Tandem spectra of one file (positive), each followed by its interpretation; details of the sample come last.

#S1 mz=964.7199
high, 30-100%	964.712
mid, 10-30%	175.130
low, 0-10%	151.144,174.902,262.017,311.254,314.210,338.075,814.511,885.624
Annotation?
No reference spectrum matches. Formula: undetermined. Retention 392 s.

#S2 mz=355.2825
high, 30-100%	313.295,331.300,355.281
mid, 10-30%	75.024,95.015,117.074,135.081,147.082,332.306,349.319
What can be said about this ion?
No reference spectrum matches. Formula: undetermined. Small ions: 135.081 C9H11O+. Retention 395 s.

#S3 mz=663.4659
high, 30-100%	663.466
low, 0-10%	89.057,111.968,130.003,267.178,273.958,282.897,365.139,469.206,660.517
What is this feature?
The ion is C33H68NaO11+. This ion alone may not settle the call. Retention 397 s.

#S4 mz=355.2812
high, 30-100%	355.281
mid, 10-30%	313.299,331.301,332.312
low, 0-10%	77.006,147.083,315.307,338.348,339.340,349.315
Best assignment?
The ion is C19H40NaO4+. This ion alone may not settle the call. Retention 398 s.

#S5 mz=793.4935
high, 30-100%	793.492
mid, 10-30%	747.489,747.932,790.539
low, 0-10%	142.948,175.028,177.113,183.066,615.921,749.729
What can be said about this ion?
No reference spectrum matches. Formula: undetermined. Precursor loses CH2O2 to 747.489. Retention 398 s.

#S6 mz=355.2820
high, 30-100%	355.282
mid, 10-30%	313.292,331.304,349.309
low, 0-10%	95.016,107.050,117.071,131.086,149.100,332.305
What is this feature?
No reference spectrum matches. Formula: undetermined. Small ions: 131.086 C10H11+, 117.071 C9H9+, 107.050 C7H7O+. Retention 399 s.

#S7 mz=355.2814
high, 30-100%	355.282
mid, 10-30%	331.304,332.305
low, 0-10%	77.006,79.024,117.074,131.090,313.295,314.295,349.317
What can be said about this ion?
The ion is C19H40NaO4+. This ion alone may not settle the call. Retention 400 s.

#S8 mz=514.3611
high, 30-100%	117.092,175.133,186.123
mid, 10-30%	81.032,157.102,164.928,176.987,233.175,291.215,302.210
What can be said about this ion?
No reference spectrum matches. Formula: undetermined. Small ions: 157.102 C12H13+, 117.092 C6H13O2+. Retention 403 s.

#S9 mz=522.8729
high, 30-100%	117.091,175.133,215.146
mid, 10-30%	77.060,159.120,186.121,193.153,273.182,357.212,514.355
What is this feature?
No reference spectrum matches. Formula: undetermined. Small ions: 117.091 C6H13O2+, 77.060 C3H9O2+. Retention 403 s.

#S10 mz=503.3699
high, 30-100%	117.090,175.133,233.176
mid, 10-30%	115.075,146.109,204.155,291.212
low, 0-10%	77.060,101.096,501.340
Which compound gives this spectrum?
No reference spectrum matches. Formula: undetermined. Small ions: 115.075 C6H11O2+, 77.060 C3H9O2+. Retention 404 s.

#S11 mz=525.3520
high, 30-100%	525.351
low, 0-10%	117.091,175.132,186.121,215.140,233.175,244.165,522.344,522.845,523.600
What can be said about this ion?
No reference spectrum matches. Formula: undetermined. Small ions: 117.091 C6H13O2+. Retention 405 s.

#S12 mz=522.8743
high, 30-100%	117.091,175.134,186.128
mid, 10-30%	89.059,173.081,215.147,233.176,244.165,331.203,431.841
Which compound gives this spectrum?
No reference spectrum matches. Formula: undetermined. Small ions: 117.091 C6H13O2+, 89.059 C4H9O2+. Retention 406 s.

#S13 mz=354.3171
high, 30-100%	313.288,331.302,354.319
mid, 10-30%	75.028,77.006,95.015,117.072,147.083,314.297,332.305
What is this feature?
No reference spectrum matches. Formula: undetermined. Retention 406 s.

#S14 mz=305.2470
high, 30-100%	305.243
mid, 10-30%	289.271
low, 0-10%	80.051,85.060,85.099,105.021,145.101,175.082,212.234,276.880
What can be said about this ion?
Best ion formula, uncertain: C18H34NaO2+. This ion alone may not settle the call. Retention 410 s.

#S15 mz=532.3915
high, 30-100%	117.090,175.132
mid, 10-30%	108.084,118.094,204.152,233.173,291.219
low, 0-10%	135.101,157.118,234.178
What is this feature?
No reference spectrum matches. Formula: undetermined. Small ions: 135.101 C6H15O3+. Retention 416 s.

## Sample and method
MS platform: maXis
Run type: blank
Data set: Danone fermentation study
